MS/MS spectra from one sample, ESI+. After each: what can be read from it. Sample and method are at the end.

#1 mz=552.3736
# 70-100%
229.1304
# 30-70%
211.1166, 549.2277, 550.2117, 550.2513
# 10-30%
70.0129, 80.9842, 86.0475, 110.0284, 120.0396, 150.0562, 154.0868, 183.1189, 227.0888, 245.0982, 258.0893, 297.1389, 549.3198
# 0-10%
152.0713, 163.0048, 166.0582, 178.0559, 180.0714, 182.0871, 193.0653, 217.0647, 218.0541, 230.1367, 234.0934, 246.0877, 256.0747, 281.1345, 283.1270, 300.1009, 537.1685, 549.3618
Fragments with one fitting formula: 154.0868 C8H12NO2+, 152.0713 C8H10NO2+. It comes off at 3.4 min.

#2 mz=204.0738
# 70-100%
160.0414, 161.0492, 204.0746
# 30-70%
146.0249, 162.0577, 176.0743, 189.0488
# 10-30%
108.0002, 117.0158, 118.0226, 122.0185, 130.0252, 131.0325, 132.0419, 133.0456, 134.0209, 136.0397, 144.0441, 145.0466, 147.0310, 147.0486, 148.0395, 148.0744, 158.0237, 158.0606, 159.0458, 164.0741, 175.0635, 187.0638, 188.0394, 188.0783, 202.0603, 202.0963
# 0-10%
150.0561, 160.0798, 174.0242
Probably not a sample metabolite as such: calcium adduct ion, CaC7H18NOS+. It comes off at 3.5 min.

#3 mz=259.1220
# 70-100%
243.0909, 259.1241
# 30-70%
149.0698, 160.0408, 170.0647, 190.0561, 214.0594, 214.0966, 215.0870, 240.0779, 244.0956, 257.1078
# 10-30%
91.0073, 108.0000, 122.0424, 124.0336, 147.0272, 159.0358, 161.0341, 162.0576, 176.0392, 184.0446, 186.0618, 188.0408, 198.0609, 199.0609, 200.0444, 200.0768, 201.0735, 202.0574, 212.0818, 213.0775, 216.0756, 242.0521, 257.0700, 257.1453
Tentative composition C18H15N2+. This scan alone may not settle the call. Much of the strong signal is not assigned to this ion. It comes off at 3.5 min.

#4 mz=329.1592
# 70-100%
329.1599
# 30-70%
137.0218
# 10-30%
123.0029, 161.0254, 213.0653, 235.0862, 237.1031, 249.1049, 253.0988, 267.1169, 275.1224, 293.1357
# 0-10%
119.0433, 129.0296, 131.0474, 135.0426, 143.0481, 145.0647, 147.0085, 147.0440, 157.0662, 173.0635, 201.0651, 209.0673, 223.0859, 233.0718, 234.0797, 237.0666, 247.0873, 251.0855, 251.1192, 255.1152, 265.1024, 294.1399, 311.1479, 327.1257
Mass differences fit H2O to 311.1479, 2 H2O to 293.1357. It comes off at 3.6 min.

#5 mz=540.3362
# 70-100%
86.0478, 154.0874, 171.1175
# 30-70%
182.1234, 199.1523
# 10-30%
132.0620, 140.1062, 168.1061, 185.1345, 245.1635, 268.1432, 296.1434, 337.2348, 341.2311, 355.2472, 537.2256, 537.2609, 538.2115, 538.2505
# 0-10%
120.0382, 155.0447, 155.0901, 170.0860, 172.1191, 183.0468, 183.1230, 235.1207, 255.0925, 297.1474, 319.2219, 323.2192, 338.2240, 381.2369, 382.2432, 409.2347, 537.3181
Fragments with one fitting formula: 171.1175 C13H15+, 155.0447 C6H7N2O3+, 154.0874 C8H12NO2+. It comes off at 3.7 min.

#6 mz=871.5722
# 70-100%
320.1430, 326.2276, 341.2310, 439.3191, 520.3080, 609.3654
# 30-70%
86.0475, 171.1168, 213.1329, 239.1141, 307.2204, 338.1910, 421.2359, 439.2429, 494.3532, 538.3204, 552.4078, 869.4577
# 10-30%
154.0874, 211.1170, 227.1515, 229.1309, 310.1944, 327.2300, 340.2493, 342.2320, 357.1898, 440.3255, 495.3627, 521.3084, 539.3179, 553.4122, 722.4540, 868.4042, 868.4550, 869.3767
Fragments with one fitting formula: 171.1168 C13H15+, 154.0874 C8H12NO2+. It comes off at 4.0 min.

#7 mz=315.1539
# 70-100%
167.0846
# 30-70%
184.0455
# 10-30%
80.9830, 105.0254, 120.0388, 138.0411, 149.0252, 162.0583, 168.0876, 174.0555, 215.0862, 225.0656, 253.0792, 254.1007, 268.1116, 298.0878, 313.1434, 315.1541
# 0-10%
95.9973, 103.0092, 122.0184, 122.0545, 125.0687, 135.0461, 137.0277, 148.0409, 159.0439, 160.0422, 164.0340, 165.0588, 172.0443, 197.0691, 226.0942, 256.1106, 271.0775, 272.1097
Tentative composition C18H23N2OS+. It comes off at 4.1 min.

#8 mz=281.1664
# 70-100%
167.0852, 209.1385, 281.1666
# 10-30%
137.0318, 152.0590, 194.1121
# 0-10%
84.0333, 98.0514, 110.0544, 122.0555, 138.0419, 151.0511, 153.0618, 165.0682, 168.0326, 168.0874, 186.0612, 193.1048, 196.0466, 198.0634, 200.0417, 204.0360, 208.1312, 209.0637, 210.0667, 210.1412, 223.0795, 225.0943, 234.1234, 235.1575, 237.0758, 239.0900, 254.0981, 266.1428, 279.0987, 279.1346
Tentative composition C18H21N2O+. This scan alone may not settle the call. It comes off at 4.1 min.

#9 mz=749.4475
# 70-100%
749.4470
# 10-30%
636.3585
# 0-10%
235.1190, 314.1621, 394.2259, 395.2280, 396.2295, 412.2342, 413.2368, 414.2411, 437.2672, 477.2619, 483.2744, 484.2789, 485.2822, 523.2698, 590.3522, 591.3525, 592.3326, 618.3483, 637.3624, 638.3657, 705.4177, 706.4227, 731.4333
No annotation. It comes off at 4.3 min.

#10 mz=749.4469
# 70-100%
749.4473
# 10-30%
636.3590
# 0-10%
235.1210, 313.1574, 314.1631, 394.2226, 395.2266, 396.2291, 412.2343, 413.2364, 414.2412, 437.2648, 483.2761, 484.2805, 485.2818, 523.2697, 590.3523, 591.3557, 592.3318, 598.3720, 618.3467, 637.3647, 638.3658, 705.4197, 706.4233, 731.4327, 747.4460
No annotation. It comes off at 4.4 min.

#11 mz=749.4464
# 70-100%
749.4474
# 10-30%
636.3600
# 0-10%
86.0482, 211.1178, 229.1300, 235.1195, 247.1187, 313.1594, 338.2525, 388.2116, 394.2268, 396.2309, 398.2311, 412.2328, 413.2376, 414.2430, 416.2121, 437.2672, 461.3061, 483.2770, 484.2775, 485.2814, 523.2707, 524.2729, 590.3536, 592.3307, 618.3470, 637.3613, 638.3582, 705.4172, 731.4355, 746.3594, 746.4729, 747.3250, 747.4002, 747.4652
Not annotated. It comes off at 4.4 min.

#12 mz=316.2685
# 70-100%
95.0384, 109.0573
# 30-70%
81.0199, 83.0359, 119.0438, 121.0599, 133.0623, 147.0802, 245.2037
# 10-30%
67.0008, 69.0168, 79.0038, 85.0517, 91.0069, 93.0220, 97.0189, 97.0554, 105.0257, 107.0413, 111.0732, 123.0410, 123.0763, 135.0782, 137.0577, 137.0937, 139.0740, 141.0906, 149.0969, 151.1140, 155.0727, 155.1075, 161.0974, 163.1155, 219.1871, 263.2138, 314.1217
Unassigned. It comes off at 4.4 min.

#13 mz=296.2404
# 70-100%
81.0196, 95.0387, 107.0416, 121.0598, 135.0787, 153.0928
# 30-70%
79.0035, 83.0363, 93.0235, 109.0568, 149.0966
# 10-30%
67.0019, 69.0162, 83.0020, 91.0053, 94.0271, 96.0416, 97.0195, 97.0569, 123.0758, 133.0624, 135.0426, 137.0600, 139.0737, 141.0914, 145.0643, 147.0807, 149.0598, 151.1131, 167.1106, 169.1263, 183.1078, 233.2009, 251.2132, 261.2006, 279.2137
Mass differences fit NH3 to 279.2137. It comes off at 5.2 min.

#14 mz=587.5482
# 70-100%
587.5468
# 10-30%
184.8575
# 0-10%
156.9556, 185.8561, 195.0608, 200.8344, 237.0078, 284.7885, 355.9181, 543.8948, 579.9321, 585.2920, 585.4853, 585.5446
Reads as inorganic or metal-containing ion. This scan alone may not settle the call. It comes off at 6.9 min.

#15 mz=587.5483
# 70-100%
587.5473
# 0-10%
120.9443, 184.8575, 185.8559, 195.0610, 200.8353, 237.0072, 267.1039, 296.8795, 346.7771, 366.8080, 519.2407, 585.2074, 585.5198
Reads as inorganic or metal-containing ion. This scan alone may not settle the call. It comes off at 6.9 min.

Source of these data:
Sample origin: Paenibacillus peoriae
MS platform: impact HD
Time: day 0
Extract: 50% methanol in water
Material: ground coffee culture extract
Dataset: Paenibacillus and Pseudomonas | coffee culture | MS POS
Tags: Coffee, Microbial culture
